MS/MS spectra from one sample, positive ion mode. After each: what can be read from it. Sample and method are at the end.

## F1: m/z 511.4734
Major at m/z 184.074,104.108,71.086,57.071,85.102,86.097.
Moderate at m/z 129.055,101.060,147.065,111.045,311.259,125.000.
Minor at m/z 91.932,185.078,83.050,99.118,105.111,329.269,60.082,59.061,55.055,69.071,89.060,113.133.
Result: By mass alone: 104.108 C5H14NO+, 99.118 C7H15+, 89.060 C4H9O2+, 86.097 C5H12N+, 85.102 C6H13+, 71.086 C5H11+, 69.071 C5H9+, 60.082 C3H10N+, 59.061 C2H7N2+, 57.071 C4H9+, 55.055 C4H7+. Observed at 4.7 min.

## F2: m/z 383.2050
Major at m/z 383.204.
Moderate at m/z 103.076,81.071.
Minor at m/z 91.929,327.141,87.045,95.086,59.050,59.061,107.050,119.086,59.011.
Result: [M+Na]+ of C18H32O7, probably Tributyl citrate, CCCCOC(=O)CC(O)(CC(=O)OCCCC)C(=O)OCCCC. This ion alone may not settle the call. (p = 0.74). Observed at 4.7 min.
Peak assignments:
  383.204: precursor
  327.141: C14H24NaO7+ loss of C4H8
  119.086: C9H11+
  107.050: C7H7O+
  103.076: C5H11O2+ from *C(=O)OCCCC
  95.086: C7H11+
  87.045: C4H7O2+
  81.071: C6H9+
  59.050: C3H7O+

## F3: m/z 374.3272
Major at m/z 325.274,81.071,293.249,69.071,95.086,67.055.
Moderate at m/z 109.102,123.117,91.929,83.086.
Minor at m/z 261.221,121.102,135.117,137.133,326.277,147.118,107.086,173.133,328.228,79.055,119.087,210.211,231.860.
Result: Likely formula C21H40O4 ([M+NH4]+, ion C21H44NO4+). (p = 0.79). Observed at 4.8 min.
Peak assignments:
  325.274: C20H37O3+ loss of CH7NO
  293.249: C19H33O2+ loss of C2H11NO2
  261.221: C18H29O+
  173.133: C13H17+
  147.118: C11H15+
  137.133: C10H17+
  135.117: C10H15+
  123.117: C9H15+
  121.102: C9H13+
  119.087: C9H11+
  109.102: C8H13+
  107.086: C8H11+
  95.086: C7H11+
  83.086: C6H11+
  81.071: C6H9+
  79.055: C6H7+
  69.071: C5H9+
  67.055: C5H7+

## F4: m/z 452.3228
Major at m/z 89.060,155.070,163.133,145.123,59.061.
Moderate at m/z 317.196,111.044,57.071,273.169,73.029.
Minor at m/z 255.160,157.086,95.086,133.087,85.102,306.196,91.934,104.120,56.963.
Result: [M+NH4]+ of C22H42O8; probably Bis[2-(2-butoxyethoxy)ethyl] hexandioate, CCCCOCCOCCOC(=O)CCCCC(=O)OCCOCCOCCCC or a near isomer. (p = 0.89). Observed at 4.8 min.
Peak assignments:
  163.133: C8H19O3+
  157.086: C8H13O3+
  155.070: C8H11O3+
  145.123: C8H17O2+
  133.087: C6H13O3+
  111.044: C6H7O2+
  95.086: C7H11+
  89.060: C4H9O2+
  85.102: C6H13+
  73.029: C3H5O2+
  57.071: C4H9+
Ranked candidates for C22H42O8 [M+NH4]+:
  Bis[2-(2-butoxyethoxy)ethyl] hexandioate, CCCCOCCOCCOC(=O)CCCCC(=O)OCCOCCOCCCC 35%
  bis[2-[2-(2-methylpropoxy)ethoxy]ethyl] hexanedioate, CC(C)COCCOCCOC(=O)CCCCC(=O)OCCOCCOCC(C)C 4%
  bis[2-(2-butoxyethoxy)ethyl] 2-propylpropanedioate, CCCCOCCOCCOC(=O)C(CCC)C(=O)OCCOCCOCCCC 4%
  other 57%

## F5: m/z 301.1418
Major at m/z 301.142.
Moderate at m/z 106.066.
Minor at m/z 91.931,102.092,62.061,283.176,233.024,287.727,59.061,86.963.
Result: By mass alone: 106.066 C7H8N+, 62.061 C2H8NO+, 59.061 C2H7N2+. Observed at 4.8 min.

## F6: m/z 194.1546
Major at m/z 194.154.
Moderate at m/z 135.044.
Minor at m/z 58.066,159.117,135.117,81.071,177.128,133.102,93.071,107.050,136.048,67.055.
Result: Likely formula C12H19NO ([M+H]+, ion C12H20NO+). Observed at 4.8 min.

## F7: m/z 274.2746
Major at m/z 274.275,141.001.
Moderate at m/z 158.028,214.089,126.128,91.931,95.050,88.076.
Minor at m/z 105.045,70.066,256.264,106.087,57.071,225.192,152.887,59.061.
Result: Ion formula C16H36NO2+; adduct and structure open. Observed at 4.8 min.

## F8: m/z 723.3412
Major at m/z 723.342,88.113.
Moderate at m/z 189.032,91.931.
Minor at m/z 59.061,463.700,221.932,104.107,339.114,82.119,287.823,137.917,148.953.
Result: Ion formula probably C35H58NaO10P2+. This scan alone may not settle the call. Observed at 4.8 min.

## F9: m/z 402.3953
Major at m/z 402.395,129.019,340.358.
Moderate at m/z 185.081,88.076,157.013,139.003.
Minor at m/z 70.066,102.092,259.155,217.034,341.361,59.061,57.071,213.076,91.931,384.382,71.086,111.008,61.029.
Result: By mass alone: 88.076 C4H10NO+, 70.066 C4H8N+, 59.061 C2H7N2+, 57.071 C4H9+. Observed at 4.8 min.

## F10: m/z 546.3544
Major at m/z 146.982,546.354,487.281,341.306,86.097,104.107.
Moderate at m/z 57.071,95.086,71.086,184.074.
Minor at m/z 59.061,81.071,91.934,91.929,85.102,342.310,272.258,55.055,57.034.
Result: Likely formula C26H54NO7P ([M+Na]+, ion C26H54NNaO7P+). Class: Glycerophospholipids. (p = 0.98). Observed at 4.9 min.
Peak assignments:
  546.354: precursor
  487.281: C23H45NaO7P+ loss of C3H9N
  341.306: C21H41O3+
  146.982: C2H5NaO4P+
  104.107: C5H14NO+
  95.086: C7H11+
  86.097: C5H12N+
  85.102: C6H13+
  81.071: C6H9+
  71.086: C5H11+
  57.071: C4H9+

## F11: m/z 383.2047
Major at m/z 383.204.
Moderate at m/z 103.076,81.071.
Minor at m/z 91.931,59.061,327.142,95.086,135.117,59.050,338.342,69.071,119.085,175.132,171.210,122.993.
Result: [M+Na]+ of C18H32O7, probably Tributyl citrate, CCCCOC(=O)CC(O)(CC(=O)OCCCC)C(=O)OCCCC. This ion alone may not settle the call. (p = 0.76). Observed at 4.9 min.
Peak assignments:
  383.204: precursor
  327.142: C14H24NaO7+ loss of C4H8
  135.117: C10H15+
  122.993: C2H3O6+
  119.085: C9H11+
  103.076: C5H11O2+ from *C(=O)OCCCC
  95.086: C7H11+
  81.071: C6H9+
  69.071: C5H9+
  59.050: C3H7O+

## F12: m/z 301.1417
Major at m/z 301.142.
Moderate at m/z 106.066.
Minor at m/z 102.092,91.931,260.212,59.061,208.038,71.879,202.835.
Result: By mass alone: 106.066 C7H8N+, 59.061 C2H7N2+. Observed at 4.9 min.

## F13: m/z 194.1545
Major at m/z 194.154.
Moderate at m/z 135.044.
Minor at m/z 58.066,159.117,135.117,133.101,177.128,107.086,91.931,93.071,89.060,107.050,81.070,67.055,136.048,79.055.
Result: Likely formula C12H19NO ([M+H]+, ion C12H20NO+). Observed at 4.9 min.

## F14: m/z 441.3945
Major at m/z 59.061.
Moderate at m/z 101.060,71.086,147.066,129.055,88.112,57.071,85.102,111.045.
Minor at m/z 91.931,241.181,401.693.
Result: Likely formula C27H52O4 ([M+H]+, ion C27H53O4+). (p = 0.89). Observed at 5.0 min.
Peak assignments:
  147.066: C6H11O4+
  129.055: C6H9O3+
  111.045: C6H7O2+
  101.060: C5H9O2+
  85.102: C6H13+
  71.086: C5H11+
  57.071: C4H9+
Ranked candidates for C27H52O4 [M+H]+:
  CCCCCCCCCCCCCOC(=O)CCCCC(=O)OCCCCCCCC (in silico) 14%
  other 86%

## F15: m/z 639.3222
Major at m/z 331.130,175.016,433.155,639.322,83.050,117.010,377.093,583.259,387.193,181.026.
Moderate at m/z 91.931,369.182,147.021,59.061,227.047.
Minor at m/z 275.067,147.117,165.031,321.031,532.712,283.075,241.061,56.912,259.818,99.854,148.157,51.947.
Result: By mass alone: 148.157 C5H18N5+, 59.061 C2H7N2+. Observed at 5.0 min.

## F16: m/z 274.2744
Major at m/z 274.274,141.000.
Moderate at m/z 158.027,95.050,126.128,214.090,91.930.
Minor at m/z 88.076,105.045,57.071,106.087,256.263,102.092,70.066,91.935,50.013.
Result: Ion formula C16H36NO2+; adduct and structure open. Observed at 5.0 min.

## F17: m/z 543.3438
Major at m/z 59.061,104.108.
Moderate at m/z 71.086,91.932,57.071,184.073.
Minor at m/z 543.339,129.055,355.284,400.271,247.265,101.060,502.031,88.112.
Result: Ion formula probably C27H53NaO7P+. This ion alone may not settle the call. Much of the strong signal is not assigned to this ion. Observed at 5.0 min.

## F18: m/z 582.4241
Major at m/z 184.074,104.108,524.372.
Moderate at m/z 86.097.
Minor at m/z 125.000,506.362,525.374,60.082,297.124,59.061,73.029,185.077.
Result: By mass alone: 104.108 C5H14NO+, 86.097 C5H12N+, 60.082 C3H10N+. Observed at 5.0 min.

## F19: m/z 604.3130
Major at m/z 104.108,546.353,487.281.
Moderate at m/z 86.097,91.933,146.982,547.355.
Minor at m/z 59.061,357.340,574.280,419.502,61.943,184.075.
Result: By mass alone: 104.108 C5H14NO+, 86.097 C5H12N+, 59.061 C2H7N2+. Observed at 5.0 min.

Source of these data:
Organism: Homo sapiens
MS platform: Q-Exactive
Preparation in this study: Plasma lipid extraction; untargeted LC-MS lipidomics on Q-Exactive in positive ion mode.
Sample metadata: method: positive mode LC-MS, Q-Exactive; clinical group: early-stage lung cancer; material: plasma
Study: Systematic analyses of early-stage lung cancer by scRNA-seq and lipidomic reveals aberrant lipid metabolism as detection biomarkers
